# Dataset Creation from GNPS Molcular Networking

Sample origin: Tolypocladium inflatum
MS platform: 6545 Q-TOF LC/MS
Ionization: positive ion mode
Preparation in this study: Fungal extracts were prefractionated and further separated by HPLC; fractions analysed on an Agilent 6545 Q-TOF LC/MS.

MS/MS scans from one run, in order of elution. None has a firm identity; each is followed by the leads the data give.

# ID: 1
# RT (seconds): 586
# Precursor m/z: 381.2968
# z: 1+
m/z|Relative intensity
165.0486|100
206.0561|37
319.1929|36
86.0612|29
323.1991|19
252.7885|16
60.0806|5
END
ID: The ion is C21H42NaO4+. Another ion of the same compound would help confirm this. Much of the strong signal is not assigned to this ion.

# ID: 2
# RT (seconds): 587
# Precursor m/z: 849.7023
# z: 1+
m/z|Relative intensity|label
184.0724|100|C5H15NO4P+
849.7039|47|C47H98N2O8P+ precursor
105.1103|6|
60.0809|5|C3H10N+
98.9826|4|
330.2319|4|
791.5539|3|
221.1324|3|
86.0959|3|
334.3171|2|
END
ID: C47H98N2O8P+; most likely C47H94NO8P as [M+NH4]+. No structure assigned.

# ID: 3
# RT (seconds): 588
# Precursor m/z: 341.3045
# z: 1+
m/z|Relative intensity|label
55.0544|100|C4H7+
57.0701|96|C4H9+
57.0340|53|C3H5O+
67.0538|25|C5H7+
60.0808|21|
129.0686|14|
128.0564|13|
51.9380|11|
79.0526|11|
95.0835|9|
58.0752|9|
81.0721|8|
267.1164|7|
155.0815|6|
177.1421|4|
END
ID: The ion is C21H41O3+. This scan alone may not settle the call.

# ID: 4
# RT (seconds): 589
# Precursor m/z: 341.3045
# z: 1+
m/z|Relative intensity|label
57.0706|100|C4H9+
341.3021|66|C21H41O3+ precursor
71.0859|66|C5H11+
57.0338|38|C3H5O+
85.1007|27|C6H13+
111.1155|19|
72.0865|18|
93.0677|17|
97.1005|12|C7H13+
95.0833|11|
113.0943|11|
113.1333|11|C8H17+
184.1709|10|
109.1003|9|C8H13+
58.0642|8|
253.1575|7|
86.1026|6|
73.0477|6|
END
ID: Probably MG 18:0, C21H42O4, as [M+H-H2O]+.

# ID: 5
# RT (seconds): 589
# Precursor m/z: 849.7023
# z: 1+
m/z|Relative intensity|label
184.0728|100|C5H15NO4P+
849.6998|69|C47H98N2O8P+ precursor
185.0760|7|
840.1296|5|
739.9933|4|
422.1186|3|
703.3302|3|
709.5335|3|
367.3180|2|
843.9286|2|
END
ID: The ion is C47H98N2O8P+. Likely class: Glycerophospholipids. This scan alone may not settle the call.

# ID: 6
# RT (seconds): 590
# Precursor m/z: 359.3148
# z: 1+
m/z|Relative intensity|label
57.0696|100|C4H9+
67.0553|53|
71.0849|27|C5H11+
81.0706|24|C6H9+
69.0683|20|
91.0536|20|C7H7+
93.0679|10|
95.0834|8|
213.8852|8|
55.0542|7|C4H7+
107.0855|6|C8H11+
END
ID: A weak lead: MG 18:0, C21H42O4, [M+H]+.

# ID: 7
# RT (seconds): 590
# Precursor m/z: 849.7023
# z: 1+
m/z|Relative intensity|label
184.0729|100|C5H15NO4P+
849.7023|46|C47H98N2O8P+ precursor
185.0774|6|
117.0904|5|C6H13O2+
842.4116|3|
793.1215|2|
156.1405|2|
732.3195|2|
578.5151|2|
END
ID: A weak lead: PC 39:0, C47H94NO8P, [M+NH4]+.

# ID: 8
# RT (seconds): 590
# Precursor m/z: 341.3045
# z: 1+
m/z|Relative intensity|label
341.3031|100|C21H41O3+ precursor
95.0860|92|C7H11+
71.0860|71|C5H11+
57.0704|68|C4H9+
81.0690|41|C6H9+
99.1149|24|
83.0846|17|C6H11+
97.0995|16|
171.1717|14|
133.0838|14|
141.1644|14|C10H21+
100.1121|11|
69.0698|9|C5H9+
85.1019|9|C6H13+
118.0966|9|
285.2771|7|C18H37O2+
72.0881|7|
151.1476|6|C11H19+
END
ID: A weak lead: MG 18:0, C21H42O4, [M+H-H2O]+.
